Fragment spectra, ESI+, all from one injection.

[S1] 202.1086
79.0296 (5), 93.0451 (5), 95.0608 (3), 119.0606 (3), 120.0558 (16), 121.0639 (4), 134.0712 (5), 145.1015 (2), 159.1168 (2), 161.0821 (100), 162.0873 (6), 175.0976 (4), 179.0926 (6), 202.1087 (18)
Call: Fragments with one fitting formula: 161.0821 C8H9N4+, 120.0558 C6H6N3+. No formula scored well. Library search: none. RT 9.0 min.

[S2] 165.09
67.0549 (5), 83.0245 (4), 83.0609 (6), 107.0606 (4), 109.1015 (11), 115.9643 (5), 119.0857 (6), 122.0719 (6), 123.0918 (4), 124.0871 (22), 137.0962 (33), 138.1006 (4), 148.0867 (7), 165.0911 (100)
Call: Fragments with one fitting formula: 148.0867 C8H10N3+, 137.0962 C9H13O+, 124.0871 C6H10N3+, 123.0918 C7H11N2+, 122.0719 C6H8N3+, 119.0857 C9H11+, 109.1015 C8H13+, 107.0606 C6H7N2+, 67.0549 C5H7+. No formula scored well. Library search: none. RT 9.0 min.

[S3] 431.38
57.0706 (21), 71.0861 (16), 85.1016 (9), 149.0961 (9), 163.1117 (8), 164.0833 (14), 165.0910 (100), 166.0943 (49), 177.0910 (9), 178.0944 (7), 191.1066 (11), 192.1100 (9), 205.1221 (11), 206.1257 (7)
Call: Fragments with one fitting formula: 163.1117 C11H15O+, 149.0961 C10H13O+, 85.1016 C6H13+, 71.0861 C5H11+. No formula scored well. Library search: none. RT 9.0 min.

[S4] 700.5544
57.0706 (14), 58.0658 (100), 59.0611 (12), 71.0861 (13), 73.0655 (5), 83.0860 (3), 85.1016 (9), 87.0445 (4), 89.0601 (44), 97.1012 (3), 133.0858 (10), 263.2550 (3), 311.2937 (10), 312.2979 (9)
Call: Fragments with one fitting formula: 133.0858 C6H13O3+, 89.0601 C4H9O2+, 85.1016 C6H13+, 71.0861 C5H11+. Commonly read as 89.0601 (polyethylene glycol unit), though other structures fit. No formula scored well. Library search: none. RT 9.0 min.

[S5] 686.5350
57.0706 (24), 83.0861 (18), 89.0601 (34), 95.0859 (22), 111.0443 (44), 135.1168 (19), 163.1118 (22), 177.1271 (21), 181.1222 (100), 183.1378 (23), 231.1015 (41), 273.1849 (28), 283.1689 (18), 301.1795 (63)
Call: Fragments with one fitting formula: 163.1118 C11H15O+, 135.1168 C10H15+, 111.0443 C6H7O2+, 95.0859 C7H11+, 89.0601 C4H9O2+, 83.0861 C6H11+. Commonly read as 89.0601 (polyethylene glycol unit), though other structures fit. No formula scored well. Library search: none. RT 9.0 min.

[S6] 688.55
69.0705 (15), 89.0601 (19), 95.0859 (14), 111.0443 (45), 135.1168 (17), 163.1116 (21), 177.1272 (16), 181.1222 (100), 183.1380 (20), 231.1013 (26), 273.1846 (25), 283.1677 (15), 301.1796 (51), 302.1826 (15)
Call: Fragments with one fitting formula: 163.1116 C11H15O+, 135.1168 C10H15+, 111.0443 C6H7O2+, 95.0859 C7H11+, 89.0601 C4H9O2+, 69.0705 C5H9+. Commonly read as 89.0601 (polyethylene glycol unit), though other structures fit. No formula scored well. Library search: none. RT 9.0 min.

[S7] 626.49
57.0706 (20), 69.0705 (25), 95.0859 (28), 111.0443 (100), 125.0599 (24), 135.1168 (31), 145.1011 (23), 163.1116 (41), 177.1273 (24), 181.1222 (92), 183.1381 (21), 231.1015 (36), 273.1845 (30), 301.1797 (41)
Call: Fragments with one fitting formula: 163.1116 C11H15O+, 145.1011 C11H13+, 135.1168 C10H15+, 125.0599 C7H9O2+, 111.0443 C6H7O2+, 95.0859 C7H11+, 69.0705 C5H9+. No formula scored well. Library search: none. RT 9.0 min.

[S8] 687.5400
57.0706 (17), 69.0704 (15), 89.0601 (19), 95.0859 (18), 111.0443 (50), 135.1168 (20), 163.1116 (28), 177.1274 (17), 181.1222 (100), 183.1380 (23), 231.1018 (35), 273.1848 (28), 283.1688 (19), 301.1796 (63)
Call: Fragments with one fitting formula: 163.1116 C11H15O+, 135.1168 C10H15+, 111.0443 C6H7O2+, 95.0859 C7H11+, 89.0601 C4H9O2+, 69.0704 C5H9+. Commonly read as 89.0601 (polyethylene glycol unit), though other structures fit. No formula scored well. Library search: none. RT 9.0 min.

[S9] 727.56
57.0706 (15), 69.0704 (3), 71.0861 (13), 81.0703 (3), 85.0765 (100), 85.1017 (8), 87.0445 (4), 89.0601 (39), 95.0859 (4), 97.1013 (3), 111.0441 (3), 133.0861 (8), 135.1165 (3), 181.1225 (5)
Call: Fragments with one fitting formula: 133.0861 C6H13O3+, 89.0601 C4H9O2+, 85.1017 C6H13+, 85.0765 C4H9N2+, 71.0861 C5H11+. Commonly read as 89.0601 (polyethylene glycol unit), though other structures fit. No formula scored well. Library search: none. RT 9.0 min.

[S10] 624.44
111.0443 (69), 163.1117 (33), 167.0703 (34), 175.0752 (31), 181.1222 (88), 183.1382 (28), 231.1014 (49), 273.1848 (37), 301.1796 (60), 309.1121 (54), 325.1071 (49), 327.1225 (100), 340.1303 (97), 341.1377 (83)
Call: Fragments with one fitting formula: 163.1117 C11H15O+, 111.0443 C6H7O2+. No formula scored well. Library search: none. RT 9.1 min.

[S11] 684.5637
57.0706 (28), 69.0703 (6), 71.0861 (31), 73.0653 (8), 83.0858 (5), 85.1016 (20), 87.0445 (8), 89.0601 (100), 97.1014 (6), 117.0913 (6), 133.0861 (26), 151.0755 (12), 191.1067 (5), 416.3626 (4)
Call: Fragments with one fitting formula: 133.0861 C6H13O3+, 117.0913 C6H13O2+, 97.1014 C7H13+, 89.0601 C4H9O2+, 87.0445 C4H7O2+, 85.1016 C6H13+, 83.0858 C6H11+, 73.0653 C4H9O+, 71.0861 C5H11+, 69.0703 C5H9+. Commonly read as 133.0861 (polyethylene glycol unit), 89.0601 (polyethylene glycol unit), though other structures fit. No formula scored well. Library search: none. RT 9.1 min.

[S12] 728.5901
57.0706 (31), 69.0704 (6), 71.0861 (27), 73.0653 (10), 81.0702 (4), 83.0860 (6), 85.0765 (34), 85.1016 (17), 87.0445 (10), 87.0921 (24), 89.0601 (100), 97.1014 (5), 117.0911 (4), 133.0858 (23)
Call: Fragments with one fitting formula: 133.0858 C6H13O3+, 97.1014 C7H13+, 89.0601 C4H9O2+, 87.0921 C4H11N2+, 87.0445 C4H7O2+, 85.1016 C6H13+, 85.0765 C4H9N2+, 83.0860 C6H11+, 73.0653 C4H9O+, 71.0861 C5H11+, 69.0704 C5H9+. Commonly read as 133.0858 (polyethylene glycol unit), 89.0601 (polyethylene glycol unit), though other structures fit. No formula scored well. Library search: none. RT 9.1 min.

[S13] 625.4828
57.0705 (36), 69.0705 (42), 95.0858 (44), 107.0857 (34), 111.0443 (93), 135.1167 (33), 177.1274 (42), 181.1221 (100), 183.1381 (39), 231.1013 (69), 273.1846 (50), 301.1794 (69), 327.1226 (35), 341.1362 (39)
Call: Fragments with one fitting formula: 135.1167 C10H15+, 111.0443 C6H7O2+, 107.0857 C8H11+, 95.0858 C7H11+, 69.0705 C5H9+. No formula scored well. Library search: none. RT 9.1 min.

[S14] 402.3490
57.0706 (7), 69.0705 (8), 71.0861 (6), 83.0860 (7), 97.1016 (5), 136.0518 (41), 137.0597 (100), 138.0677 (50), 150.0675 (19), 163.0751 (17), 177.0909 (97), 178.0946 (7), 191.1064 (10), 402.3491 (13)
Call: Fragments with one fitting formula: 83.0860 C6H11+, 71.0861 C5H11+, 69.0705 C5H9+. No formula scored well. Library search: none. RT 9.1 min.

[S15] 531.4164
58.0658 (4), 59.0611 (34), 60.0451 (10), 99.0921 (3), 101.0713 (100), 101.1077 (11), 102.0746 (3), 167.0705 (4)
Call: Fragments with one fitting formula: 101.1077 C5H13N2+, 101.0713 C4H9N2O+. No formula scored well. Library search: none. RT 9.1 min.

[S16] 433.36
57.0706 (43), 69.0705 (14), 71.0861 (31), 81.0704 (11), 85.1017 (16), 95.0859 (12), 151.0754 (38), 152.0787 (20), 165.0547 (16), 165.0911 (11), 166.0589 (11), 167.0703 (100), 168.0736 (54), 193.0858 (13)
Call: Fragments with one fitting formula: 95.0859 C7H11+, 85.1017 C6H13+, 81.0704 C6H9+, 71.0861 C5H11+, 69.0705 C5H9+. No formula scored well. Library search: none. RT 9.1 min.

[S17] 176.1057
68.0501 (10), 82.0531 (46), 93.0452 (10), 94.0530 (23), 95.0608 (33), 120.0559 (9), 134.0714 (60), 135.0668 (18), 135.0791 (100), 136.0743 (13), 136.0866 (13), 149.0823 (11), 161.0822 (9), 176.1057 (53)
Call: Fragments with one fitting formula: 161.0822 C8H9N4+, 149.0823 C7H9N4+, 135.0668 C6H7N4+, 134.0714 C7H8N3+, 120.0559 C6H6N3+, 68.0501 C4H6N+. No formula scored well. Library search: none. RT 9.1 min.

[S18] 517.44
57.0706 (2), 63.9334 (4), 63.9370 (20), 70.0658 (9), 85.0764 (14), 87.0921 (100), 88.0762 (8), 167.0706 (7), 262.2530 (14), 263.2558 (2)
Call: Fragments with one fitting formula: 167.0706 C9H11O3+, 88.0762 C4H10NO+, 87.0921 C4H11N2+, 85.0764 C4H9N2+. No formula scored well. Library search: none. RT 9.1 min.

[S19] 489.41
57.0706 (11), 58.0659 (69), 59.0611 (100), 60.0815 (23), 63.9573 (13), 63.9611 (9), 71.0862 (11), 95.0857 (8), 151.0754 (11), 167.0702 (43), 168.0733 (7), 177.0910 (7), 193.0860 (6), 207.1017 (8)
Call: Fragments with one fitting formula: 95.0857 C7H11+. No formula scored well. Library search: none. RT 9.1 min.

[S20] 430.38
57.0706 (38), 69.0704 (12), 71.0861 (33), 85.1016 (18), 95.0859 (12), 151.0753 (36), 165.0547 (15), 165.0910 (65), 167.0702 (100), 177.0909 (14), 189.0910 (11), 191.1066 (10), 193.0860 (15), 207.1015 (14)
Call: Fragments with one fitting formula: 95.0859 C7H11+, 85.1016 C6H13+, 71.0861 C5H11+, 69.0704 C5H9+. No formula scored well. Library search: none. RT 9.1 min.

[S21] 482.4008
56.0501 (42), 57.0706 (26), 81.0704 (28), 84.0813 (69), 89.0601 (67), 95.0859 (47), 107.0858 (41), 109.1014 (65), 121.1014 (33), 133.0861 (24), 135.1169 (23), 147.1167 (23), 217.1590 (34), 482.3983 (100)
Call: Fragments with one fitting formula: 147.1167 C11H15+, 135.1169 C10H15+, 133.0861 C6H13O3+, 109.1014 C8H13+, 107.0858 C8H11+, 95.0859 C7H11+, 89.0601 C4H9O2+, 84.0813 C5H10N+, 81.0704 C6H9+. Commonly read as 133.0861 (polyethylene glycol unit), 89.0601 (polyethylene glycol unit), 84.0813 (lysine or pipecolate immonium), though other structures fit. No formula scored well. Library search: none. RT 9.2 min.

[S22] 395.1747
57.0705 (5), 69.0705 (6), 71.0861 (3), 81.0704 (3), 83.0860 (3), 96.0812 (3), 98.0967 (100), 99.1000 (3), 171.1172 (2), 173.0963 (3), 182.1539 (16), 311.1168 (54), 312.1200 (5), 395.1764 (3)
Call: Fragments with one fitting formula: 98.0967 C6H12N+, 69.0705 C5H9+. No formula scored well. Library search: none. RT 9.2 min.

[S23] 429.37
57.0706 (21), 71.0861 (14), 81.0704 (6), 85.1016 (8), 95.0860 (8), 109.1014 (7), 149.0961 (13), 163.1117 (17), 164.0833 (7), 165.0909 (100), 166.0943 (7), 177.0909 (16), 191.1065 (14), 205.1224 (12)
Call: Fragments with one fitting formula: 163.1117 C11H15O+, 149.0961 C10H13O+, 109.1014 C8H13+, 95.0860 C7H11+, 85.1016 C6H13+, 81.0704 C6H9+, 71.0861 C5H11+. No formula scored well. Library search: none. RT 9.2 min.

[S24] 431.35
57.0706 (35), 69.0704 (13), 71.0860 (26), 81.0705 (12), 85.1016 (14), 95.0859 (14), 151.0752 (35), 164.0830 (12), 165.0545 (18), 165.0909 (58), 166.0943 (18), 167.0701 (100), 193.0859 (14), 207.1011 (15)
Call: Fragments with one fitting formula: 95.0859 C7H11+, 85.1016 C6H13+, 81.0705 C6H9+, 71.0860 C5H11+, 69.0704 C5H9+. No formula scored well. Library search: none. RT 9.2 min.

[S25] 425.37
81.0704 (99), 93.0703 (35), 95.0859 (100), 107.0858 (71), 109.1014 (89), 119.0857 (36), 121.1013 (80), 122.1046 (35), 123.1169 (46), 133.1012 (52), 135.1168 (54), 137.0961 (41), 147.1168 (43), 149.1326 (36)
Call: Fragments with one fitting formula: 149.1326 C11H17+, 147.1168 C11H15+, 137.0961 C9H13O+, 135.1168 C10H15+, 133.1012 C10H13+, 123.1169 C9H15+, 119.0857 C9H11+, 109.1014 C8H13+, 107.0858 C8H11+, 95.0859 C7H11+, 93.0703 C7H9+, 81.0704 C6H9+. No formula scored well. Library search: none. RT 9.2 min.

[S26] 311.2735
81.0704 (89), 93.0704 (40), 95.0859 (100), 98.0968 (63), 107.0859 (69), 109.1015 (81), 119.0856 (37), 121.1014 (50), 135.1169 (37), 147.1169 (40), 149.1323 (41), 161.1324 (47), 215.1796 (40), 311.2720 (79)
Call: Fragments with one fitting formula: 161.1324 C12H17+, 149.1323 C11H17+, 147.1169 C11H15+, 135.1169 C10H15+, 119.0856 C9H11+, 109.1015 C8H13+, 107.0859 C8H11+, 98.0968 C6H12N+, 95.0859 C7H11+, 93.0704 C7H9+, 81.0704 C6H9+. No formula scored well. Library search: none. RT 9.2 min.

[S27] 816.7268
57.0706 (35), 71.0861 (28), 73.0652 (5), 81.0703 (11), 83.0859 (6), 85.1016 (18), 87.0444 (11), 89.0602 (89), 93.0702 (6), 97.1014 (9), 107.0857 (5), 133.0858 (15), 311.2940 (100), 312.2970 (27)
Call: Fragments with one fitting formula: 133.0858 C6H13O3+, 97.1014 C7H13+, 93.0702 C7H9+, 89.0602 C4H9O2+, 87.0444 C4H7O2+, 85.1016 C6H13+, 83.0859 C6H11+, 81.0703 C6H9+, 71.0861 C5H11+. Commonly read as 133.0858 (polyethylene glycol unit), 89.0602 (polyethylene glycol unit), though other structures fit. No formula scored well. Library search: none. RT 9.2 min.

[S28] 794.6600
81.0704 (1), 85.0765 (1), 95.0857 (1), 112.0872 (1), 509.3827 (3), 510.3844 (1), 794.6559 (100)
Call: Fragments with one fitting formula: 112.0872 C5H10N3+, 95.0857 C7H11+, 85.0765 C4H9N2+, 81.0704 C6H9+. No formula scored well. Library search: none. RT 9.2 min.

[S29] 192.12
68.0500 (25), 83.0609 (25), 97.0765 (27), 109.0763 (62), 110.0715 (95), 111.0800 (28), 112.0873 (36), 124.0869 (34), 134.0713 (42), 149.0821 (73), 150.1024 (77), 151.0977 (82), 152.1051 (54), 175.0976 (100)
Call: Fragments with one fitting formula: 124.0869 C6H10N3+. No formula scored well. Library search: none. RT 9.2 min.

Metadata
Species: Euphorbiaceae
Mass spectrometer: Q-Exactive Plus
Preparation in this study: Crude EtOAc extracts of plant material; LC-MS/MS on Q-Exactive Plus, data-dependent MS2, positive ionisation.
Method: Q-Exactive Plus, ddMS2, positive mode
Setting: New Caledonia
Material: plant crude extract
Extract: ethyl acetate
Study: New Caledonian Euphorbiaceae part2
